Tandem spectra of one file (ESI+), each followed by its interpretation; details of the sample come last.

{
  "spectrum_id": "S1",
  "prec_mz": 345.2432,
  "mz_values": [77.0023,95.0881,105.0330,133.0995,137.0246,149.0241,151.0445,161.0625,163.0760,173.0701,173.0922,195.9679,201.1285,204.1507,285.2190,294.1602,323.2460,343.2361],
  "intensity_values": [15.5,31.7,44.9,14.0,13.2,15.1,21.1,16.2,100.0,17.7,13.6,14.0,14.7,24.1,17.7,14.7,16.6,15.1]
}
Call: No formula scored well. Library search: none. It comes off at 459 s.

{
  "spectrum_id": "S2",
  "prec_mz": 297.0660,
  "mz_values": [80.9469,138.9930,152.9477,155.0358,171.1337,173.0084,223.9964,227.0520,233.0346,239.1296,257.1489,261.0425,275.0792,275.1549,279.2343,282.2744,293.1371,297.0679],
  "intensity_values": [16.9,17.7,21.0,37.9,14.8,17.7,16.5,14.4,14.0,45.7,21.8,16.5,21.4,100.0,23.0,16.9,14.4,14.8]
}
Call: Best ion formula, uncertain: C16H15ClNaO2+. This ion alone may not settle the call. Much of the strong signal is not assigned to this ion. It comes off at 471 s.

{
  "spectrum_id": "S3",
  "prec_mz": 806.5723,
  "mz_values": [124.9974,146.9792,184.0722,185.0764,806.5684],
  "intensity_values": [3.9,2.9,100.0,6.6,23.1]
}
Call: Ion C46H81NO8P+, likely [M+H]+ of C46H80NO8P; structure open. Class: Glycerophospholipids. This scan alone may not settle the call. It comes off at 475 s.
Assigned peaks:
  m/z 184.0722 C5H15NO4P+
  m/z 806.5684 C46H81NO8P+ (precursor)

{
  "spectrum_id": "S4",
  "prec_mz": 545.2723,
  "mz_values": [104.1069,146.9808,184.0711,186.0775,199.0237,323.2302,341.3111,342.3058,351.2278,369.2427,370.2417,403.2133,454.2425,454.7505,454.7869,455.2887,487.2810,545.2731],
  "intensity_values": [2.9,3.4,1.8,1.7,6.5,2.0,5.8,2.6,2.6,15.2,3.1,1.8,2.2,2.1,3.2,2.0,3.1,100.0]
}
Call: Fragments with one fitting formula: 104.1069 C5H14NO+. Commonly read as 104.1069 (choline), though other structures fit. No formula scored well. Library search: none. It comes off at 484 s.

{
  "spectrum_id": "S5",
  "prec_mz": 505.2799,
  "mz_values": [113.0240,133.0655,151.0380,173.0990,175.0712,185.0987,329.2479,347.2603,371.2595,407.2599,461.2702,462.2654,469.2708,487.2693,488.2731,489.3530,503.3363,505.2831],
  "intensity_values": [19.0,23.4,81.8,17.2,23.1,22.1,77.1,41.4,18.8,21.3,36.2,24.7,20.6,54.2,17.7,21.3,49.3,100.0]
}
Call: Neutral losses: H2O to 487.2693, C6H8O6 to 329.2479. No formula scored well. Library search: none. It comes off at 484 s.

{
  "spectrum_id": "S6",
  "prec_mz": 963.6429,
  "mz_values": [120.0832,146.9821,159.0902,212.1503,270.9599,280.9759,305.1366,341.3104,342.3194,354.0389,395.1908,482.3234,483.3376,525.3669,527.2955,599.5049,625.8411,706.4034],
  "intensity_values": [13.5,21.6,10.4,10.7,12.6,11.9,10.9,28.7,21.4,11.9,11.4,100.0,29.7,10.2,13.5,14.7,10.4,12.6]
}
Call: The ion is C46H97N2O14P2+. This scan alone may not settle the call. It comes off at 487 s.
Assigned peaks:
  m/z 270.9599 C4H4N2O10P+
  m/z 280.9759 C11H7O5P2+
  m/z 482.3234 C23H49NO7P+
  m/z 706.4034 C31H66NO12P2+

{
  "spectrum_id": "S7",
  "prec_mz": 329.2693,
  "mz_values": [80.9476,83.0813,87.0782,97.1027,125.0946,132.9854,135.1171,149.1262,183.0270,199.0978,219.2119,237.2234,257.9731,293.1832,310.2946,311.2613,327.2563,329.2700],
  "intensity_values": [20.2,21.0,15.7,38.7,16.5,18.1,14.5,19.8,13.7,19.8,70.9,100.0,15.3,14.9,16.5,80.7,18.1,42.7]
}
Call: Best ion formula, uncertain: C19H37O4+. It comes off at 515 s.

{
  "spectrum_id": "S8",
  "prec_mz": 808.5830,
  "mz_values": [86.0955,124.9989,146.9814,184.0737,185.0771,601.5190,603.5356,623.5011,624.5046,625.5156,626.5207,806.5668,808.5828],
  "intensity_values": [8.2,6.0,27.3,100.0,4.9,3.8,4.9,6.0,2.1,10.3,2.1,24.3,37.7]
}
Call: Tentatively the lipid PC 38:5 (C46H82NO8P, [M+H]+). It comes off at 680 s.
Assigned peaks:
  m/z 86.0955 C5H12N+
  m/z 124.9989 C2H6O4P+
  m/z 184.0737 C5H15NO4P+
  m/z 808.5828 C46H83NO8P+ (precursor)

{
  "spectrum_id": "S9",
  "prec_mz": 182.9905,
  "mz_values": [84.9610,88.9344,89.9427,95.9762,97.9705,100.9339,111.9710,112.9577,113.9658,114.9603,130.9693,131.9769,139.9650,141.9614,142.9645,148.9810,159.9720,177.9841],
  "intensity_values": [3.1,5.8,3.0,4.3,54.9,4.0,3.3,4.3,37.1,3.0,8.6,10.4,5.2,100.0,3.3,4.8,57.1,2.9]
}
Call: Reads as inorganic or metal-containing ion. It comes off at 902 s.

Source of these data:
Organism: Homo sapiens
MS platform: maXis 4G
Preparation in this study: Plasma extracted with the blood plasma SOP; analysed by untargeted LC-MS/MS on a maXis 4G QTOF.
Clinical group: liver cirrhosis
Material: blood plasma
Title: Nobel twin study blood plasma
